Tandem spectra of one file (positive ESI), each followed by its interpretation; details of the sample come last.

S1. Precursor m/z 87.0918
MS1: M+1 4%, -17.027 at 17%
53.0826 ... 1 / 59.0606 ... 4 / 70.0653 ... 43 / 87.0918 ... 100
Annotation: C4H11N2+; most likely C4H10N2 as [M+H]+. No structure assigned. It comes off at 414 s. CE 57.
Assigned peaks: 87.0918 precursor; 70.0653 C4H8N+ (loss of NH3); 59.0606 C2H7N2+ (loss of C2H4)

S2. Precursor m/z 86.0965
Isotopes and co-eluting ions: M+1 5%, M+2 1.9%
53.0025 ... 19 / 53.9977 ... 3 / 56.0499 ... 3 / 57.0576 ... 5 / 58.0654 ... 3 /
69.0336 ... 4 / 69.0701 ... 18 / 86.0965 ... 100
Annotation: Ion formula C5H12N+; adduct and structure open. It comes off at 414 s. CE 57.
Possible structures for C5H11N [M+H]+ (probability): pentan-3-imine, CCC(=N)CC (8%); 2-ethyl-3-methylaziridine, CCC1NC1C (3%); pentan-2-imine, CCCC(C)=N (3%); none of these (86%)
Assigned peaks: 86.0965 precursor; 69.0701 C5H9+ (loss of NH3); 58.0654 C3H8N+ (loss of C2H4); 56.0499 C3H6N+ (loss of C2H6)

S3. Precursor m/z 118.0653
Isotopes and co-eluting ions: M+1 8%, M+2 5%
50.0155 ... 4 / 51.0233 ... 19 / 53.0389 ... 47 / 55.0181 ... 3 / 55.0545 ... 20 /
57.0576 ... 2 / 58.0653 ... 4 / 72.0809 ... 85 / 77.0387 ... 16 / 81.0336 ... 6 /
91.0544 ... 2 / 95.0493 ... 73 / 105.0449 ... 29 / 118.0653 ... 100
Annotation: Ion formula C8H8N+; adduct and structure open. May be an in-source fragment. It comes off at 416 s. CE 57.

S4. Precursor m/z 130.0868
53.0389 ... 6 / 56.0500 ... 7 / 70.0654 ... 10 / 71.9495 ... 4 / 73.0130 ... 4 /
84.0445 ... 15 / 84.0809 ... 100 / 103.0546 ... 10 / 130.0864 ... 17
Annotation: Tentatively Pipecolic acid, O=C(O)C1CCCCN1 (C6H11NO2, [M+H]+). Class: Carboxylic acids and derivatives. It comes off at 418 s. CE 57.
Possible structures for C6H11NO2 [M+H]+ (probability): Pipecolic acid, O=C(O)C1CCCCN1 (68%); none of these (32%)
Assigned peaks: 130.0864 precursor; 84.0809 C5H10N+ (loss of CH2O2); 84.0445 C4H6NO+ (loss of C2H6O); 70.0654 C4H8N+ (loss of C2H4O2); 56.0500 C3H6N+ (loss of C3H6O2); 53.0389 C4H5+ (loss of C2H7NO2)

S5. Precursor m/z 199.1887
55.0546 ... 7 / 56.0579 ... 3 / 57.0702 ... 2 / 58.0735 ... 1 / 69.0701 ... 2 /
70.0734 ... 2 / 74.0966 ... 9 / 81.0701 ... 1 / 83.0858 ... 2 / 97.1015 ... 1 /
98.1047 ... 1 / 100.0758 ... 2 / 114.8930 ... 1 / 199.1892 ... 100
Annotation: Tentatively Azacyclotridecan-2-one, O=C1CCCCCCCCCCCN1 (C12H23NO, [M+H]+). The selected precursor is its M+1 isotope peak. It comes off at 418 s. CE 57.

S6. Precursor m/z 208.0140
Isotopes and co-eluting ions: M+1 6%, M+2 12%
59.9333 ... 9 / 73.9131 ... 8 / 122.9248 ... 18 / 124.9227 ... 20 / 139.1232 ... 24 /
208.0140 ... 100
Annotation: Reads as inorganic or metal-containing ion. It comes off at 420 s. CE 57.

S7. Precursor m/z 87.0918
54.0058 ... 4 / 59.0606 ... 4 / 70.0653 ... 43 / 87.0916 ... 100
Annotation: C4H11N2+; most likely C4H10N2 as [M+H]+. No structure assigned. The spectrum may be mixed. It comes off at 420 s. CE 57.
Possible structures for C4H10N2 [M+H]+ (probability): 3-iminobutan-2-amine, CC(=N)C(C)N (7%); 2-methylcyclopropane-1,1-diamine, CC1CC1(N)N (3%); none of these (90%)
Assigned peaks: 87.0916 precursor; 70.0653 C4H8N+ (loss of NH3); 59.0606 C2H7N2+ (loss of C2H4)

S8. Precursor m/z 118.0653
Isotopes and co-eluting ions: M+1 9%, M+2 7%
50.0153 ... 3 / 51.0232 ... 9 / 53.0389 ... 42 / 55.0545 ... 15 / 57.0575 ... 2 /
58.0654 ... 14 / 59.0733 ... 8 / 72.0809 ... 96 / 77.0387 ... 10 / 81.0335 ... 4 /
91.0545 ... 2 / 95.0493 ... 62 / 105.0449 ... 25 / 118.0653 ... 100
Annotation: Ion formula C8H8N+; adduct and structure open. May be an in-source fragment. It comes off at 421 s. CE 57.

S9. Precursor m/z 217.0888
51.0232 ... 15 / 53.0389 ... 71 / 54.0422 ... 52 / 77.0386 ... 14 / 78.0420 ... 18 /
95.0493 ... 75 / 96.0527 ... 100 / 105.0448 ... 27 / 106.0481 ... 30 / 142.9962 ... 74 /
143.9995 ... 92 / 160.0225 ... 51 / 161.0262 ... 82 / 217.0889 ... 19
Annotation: Probably not a sample metabolite as such: magnesium adduct ion, MgC4H16N3O4Na+. It comes off at 422 s. CE 57.

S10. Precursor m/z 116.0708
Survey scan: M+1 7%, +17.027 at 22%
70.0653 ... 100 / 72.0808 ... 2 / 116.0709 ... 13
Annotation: C5H10NO2+; most likely C5H9NO2 as [M+H]+. No structure assigned. Class: Carboxylic acids and derivatives. It comes off at 422 s. CE 57.
Possible structures for C5H9NO2 [M+H]+ (probability): Proline, O=C(O)C1CCCN1 (32%); Allylglycine, C=CCC(N)C(=O)O (3%); none of these (65%)
Assigned peaks: 116.0709 precursor; 70.0653 C4H8N+ (loss of CH2O2)

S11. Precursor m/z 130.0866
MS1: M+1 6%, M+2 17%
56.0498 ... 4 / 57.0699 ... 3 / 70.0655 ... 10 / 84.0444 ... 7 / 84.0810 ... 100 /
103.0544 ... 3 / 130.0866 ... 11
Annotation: Tentatively Pipecolic acid, O=C(O)C1CCCCN1 (C6H11NO2, [M+H]+). Class: Carboxylic acids and derivatives. It comes off at 423 s. CE 57.
Possible structures for C6H11NO2 [M+H]+ (probability): Pipecolic acid, O=C(O)C1CCCCN1 (50%); none of these (50%)
Assigned peaks: 130.0866 precursor; 84.0810 C5H10N+ (loss of CH2O2); 84.0444 C4H6NO+ (loss of C2H6O); 70.0655 C4H8N+ (loss of C2H4O2)

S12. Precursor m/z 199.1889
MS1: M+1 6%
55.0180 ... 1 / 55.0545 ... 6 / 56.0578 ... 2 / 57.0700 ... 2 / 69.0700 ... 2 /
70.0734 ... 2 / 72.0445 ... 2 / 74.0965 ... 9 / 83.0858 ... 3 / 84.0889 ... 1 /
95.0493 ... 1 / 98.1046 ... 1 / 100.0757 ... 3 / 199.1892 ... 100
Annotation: Tentatively Azacyclotridecan-2-one, O=C1CCCCCCCCCCCN1 (C12H23NO, [M+H]+). The selected precursor is its M+1 isotope peak. It comes off at 423 s. CE 57.

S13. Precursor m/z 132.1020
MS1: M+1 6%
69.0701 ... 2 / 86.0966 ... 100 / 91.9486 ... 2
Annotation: C6H14NO2+; most likely C6H13NO2 as [M+H]+. No structure assigned. Class: Carboxylic acids and derivatives. It comes off at 424 s. CE 57.
Possible structures for C6H13NO2 [M+H]+ (probability): Leucine, CC(C)CC(N)C(=O)O (32%); Norleucine, CCCCC(N)C(=O)O (11%); none of these (57%)
Assigned peaks: 86.0966 C5H12N+ (loss of CH2O2)

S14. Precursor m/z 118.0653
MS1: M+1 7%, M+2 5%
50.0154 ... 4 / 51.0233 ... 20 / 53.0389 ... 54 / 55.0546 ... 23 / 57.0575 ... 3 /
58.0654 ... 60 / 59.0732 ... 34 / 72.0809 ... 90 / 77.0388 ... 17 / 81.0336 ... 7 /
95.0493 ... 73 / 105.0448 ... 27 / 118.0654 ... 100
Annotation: Ion formula C8H8N+; adduct and structure open. It comes off at 426 s. CE 57.

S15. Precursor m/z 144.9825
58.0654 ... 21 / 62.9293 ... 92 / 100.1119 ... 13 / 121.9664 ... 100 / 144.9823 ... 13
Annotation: Reads as inorganic or metal-containing ion. It comes off at 426 s. CE 57.

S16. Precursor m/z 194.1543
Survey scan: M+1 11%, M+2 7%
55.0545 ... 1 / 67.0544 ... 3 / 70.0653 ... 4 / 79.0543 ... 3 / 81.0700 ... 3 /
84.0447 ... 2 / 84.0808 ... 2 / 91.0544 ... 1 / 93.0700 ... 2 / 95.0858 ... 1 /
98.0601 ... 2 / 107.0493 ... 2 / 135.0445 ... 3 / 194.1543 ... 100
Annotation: C12H20NO+; most likely C12H19NO as [M+H]+. No structure assigned. It comes off at 426 s. CE 57.
Possible structures for C12H19NO [M+H]+ (probability): 1-azatricyclo[7.3.1.05,13]tridecan-2-one, O=C1CCC2CCCC3CCCN1C32 (17%); none of these (83%)
Assigned peaks: 194.1543 precursor; 107.0493 C7H7O+ (loss of C5H13N); 98.0601 C5H8NO+ (loss of C7H12); 95.0858 C7H11+ (loss of C5H9NO); 93.0700 C7H9+ (loss of C5H11NO); 91.0544 C7H7+ (loss of C5H13NO); 84.0808 C5H10N+ (loss of C7H10O); 84.0447 C4H6NO+ (loss of C8H14); 81.0700 C6H9+ (loss of C6H11NO); 79.0543 C6H7+ (loss of C6H13NO); 70.0653 C4H8N+ (loss of C8H12O); 67.0544 C5H7+ (loss of C7H13NO); 55.0545 C4H7+ (loss of C8H13NO)

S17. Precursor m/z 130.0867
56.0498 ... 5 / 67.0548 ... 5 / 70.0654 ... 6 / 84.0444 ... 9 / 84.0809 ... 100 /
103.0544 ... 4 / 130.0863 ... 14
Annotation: Tentatively Pipecolic acid, O=C(O)C1CCCCN1 (C6H11NO2, [M+H]+). Class: Carboxylic acids and derivatives. It comes off at 427 s. CE 57.
Possible structures for C6H11NO2 [M+H]+ (probability): Pipecolic acid, O=C(O)C1CCCCN1 (50%); none of these (50%)
Assigned peaks: 130.0863 precursor; 84.0809 C5H10N+ (loss of CH2O2); 84.0444 C4H6NO+ (loss of C2H6O); 70.0654 C4H8N+ (loss of C2H4O2); 67.0548 C5H7+ (loss of CH5NO2); 56.0498 C3H6N+ (loss of C3H6O2)

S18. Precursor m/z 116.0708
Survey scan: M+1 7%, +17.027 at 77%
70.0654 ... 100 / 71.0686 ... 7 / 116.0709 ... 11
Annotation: C5H10NO2+; most likely C5H9NO2 as [M+H]+. No structure assigned. Class: Carboxylic acids and derivatives. It comes off at 427 s. CE 57.
Possible structures for C5H9NO2 [M+H]+ (probability): Proline, O=C(O)C1CCCN1 (32%); 2-amino-3-methylbut-3-enoic acid, C=C(C)C(N)C(=O)O (5%); Allylglycine, C=CCC(N)C(=O)O (3%); none of these (60%)
Assigned peaks: 116.0709 precursor; 70.0654 C4H8N+ (loss of CH2O2)

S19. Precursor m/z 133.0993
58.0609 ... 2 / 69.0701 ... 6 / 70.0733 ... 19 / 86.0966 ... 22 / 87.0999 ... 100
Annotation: Low-mass fragments fit 86.0966 C5H12N+, 69.0701 C5H9+. Commonly read as 86.0966 (leucine or isoleucine immonium), though other structures fit. No formula scored well. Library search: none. The spectrum may be mixed. It comes off at 428 s. CE 57.

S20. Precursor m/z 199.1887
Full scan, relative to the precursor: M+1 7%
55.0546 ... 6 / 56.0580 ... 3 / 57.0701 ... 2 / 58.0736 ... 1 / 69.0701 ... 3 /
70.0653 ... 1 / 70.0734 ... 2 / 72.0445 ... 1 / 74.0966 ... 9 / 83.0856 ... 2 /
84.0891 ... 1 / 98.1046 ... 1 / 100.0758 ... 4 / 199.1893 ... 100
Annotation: Low-mass fragments fit 74.0966 C4H12N+. No formula scored well. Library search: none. It comes off at 429 s. CE 57.

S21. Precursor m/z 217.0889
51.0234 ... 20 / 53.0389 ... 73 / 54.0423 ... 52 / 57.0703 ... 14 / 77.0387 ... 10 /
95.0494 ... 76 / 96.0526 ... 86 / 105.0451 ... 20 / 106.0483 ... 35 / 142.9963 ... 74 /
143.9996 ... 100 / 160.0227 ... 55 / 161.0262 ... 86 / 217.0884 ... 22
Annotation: Probably not a sample metabolite as such: magnesium adduct ion, MgC4H16N3O4Na+. It comes off at 430 s. CE 57.

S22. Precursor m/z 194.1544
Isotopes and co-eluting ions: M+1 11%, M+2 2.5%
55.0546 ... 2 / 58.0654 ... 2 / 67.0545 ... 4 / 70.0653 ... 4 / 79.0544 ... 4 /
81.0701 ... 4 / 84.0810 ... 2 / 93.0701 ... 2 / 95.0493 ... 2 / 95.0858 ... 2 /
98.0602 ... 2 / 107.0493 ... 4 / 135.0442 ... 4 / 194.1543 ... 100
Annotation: C12H20NO+; most likely C12H19NO as [M+H]+. No structure assigned. It comes off at 431 s. CE 57.
Possible structures for C12H19NO [M+H]+ (probability): 1-azatricyclo[7.3.1.05,13]tridecan-2-one, O=C1CCC2CCCC3CCCN1C32 (17%); none of these (83%)
Assigned peaks: 194.1543 precursor; 107.0493 C7H7O+ (loss of C5H13N); 98.0602 C5H8NO+ (loss of C7H12); 95.0858 C7H11+ (loss of C5H9NO); 95.0493 C6H7O+ (loss of C6H13N); 93.0701 C7H9+ (loss of C5H11NO); 84.0810 C5H10N+ (loss of C7H10O); 81.0701 C6H9+ (loss of C6H11NO); 79.0544 C6H7+ (loss of C6H13NO); 70.0653 C4H8N+ (loss of C8H12O); 67.0545 C5H7+ (loss of C7H13NO); 58.0654 C3H8N+ (loss of C9H12O); 55.0546 C4H7+ (loss of C8H13NO)

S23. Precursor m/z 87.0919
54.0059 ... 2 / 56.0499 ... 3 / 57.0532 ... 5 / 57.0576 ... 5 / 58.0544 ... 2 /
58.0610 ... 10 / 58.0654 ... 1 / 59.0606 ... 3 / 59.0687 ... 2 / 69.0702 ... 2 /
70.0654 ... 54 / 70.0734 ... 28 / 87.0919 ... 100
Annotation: Losses from the precursor: NH3 to 70.0654. Low-mass fragments fit 70.0654 C4H8N+, 56.0499 C3H6N+. Commonly read as 70.0654 (proline immonium), though other structures fit. No formula scored well. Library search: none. The spectrum may be mixed. It comes off at 431 s. CE 57.

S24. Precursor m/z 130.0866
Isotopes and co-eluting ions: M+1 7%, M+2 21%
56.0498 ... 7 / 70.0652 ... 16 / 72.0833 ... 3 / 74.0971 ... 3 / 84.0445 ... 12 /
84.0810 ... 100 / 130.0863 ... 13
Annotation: Tentatively Pipecolic acid, O=C(O)C1CCCCN1 (C6H11NO2, [M+H]+). Class: Carboxylic acids and derivatives. It comes off at 432 s. CE 57.
Possible structures for C6H11NO2 [M+H]+ (probability): Pipecolic acid, O=C(O)C1CCCCN1 (50%); none of these (50%)
Assigned peaks: 130.0863 precursor; 84.0810 C5H10N+ (loss of CH2O2); 84.0445 C4H6NO+ (loss of C2H6O); 70.0652 C4H8N+ (loss of C2H4O2); 56.0498 C3H6N+ (loss of C3H6O2)

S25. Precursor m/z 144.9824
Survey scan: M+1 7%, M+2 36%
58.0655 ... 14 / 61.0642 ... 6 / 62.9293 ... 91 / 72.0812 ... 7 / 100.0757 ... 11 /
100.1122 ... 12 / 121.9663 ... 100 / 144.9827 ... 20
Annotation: Reads as inorganic or metal-containing ion. A better scan would help confirm this. It comes off at 433 s. CE 57.

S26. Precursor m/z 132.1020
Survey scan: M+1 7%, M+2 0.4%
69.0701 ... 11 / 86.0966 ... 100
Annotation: C6H14NO2+; most likely C6H13NO2 as [M+H]+. No structure assigned. Class: Carboxylic acids and derivatives. It comes off at 434 s. CE 57.
Possible structures for C6H13NO2 [M+H]+ (probability): Leucine, CC(C)CC(N)C(=O)O (27%); Isoleucine, CCC(C)C(N)C(=O)O (9%); Norleucine, CCCCC(N)C(=O)O (5%); none of these (59%)
Assigned peaks: 86.0966 C5H12N+ (loss of CH2O2); 69.0701 C5H9+ (loss of CH5NO2)

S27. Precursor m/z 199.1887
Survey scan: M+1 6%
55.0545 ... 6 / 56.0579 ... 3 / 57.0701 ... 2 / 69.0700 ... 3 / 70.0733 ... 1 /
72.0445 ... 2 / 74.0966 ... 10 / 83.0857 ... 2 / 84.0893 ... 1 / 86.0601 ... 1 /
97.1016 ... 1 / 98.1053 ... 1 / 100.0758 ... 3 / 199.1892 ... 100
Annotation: Low-mass fragments fit 74.0966 C4H12N+. No formula scored well. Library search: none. It comes off at 434 s. CE 57.

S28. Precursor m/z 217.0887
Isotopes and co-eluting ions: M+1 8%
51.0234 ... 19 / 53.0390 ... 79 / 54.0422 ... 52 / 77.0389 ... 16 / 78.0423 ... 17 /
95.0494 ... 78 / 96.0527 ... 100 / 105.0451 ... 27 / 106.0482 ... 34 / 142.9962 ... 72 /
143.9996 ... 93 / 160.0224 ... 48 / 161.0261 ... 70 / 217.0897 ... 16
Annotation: Probably not a sample metabolite as such: magnesium adduct ion, MgC4H16N3O4Na+. It comes off at 435 s. CE 57.

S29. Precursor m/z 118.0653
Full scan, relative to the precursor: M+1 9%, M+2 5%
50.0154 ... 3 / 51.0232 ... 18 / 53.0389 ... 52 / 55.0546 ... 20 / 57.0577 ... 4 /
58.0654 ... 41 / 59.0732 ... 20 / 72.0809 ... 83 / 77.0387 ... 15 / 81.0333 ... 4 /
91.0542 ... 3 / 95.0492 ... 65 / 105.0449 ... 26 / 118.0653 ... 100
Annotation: Ion formula C8H8N+; adduct and structure open. It comes off at 436 s. CE 57.

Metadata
Species named by the depositors: Eggerthella lenta
Acquired on: Thermo Q Exactive HF hybrid Orbitrap
This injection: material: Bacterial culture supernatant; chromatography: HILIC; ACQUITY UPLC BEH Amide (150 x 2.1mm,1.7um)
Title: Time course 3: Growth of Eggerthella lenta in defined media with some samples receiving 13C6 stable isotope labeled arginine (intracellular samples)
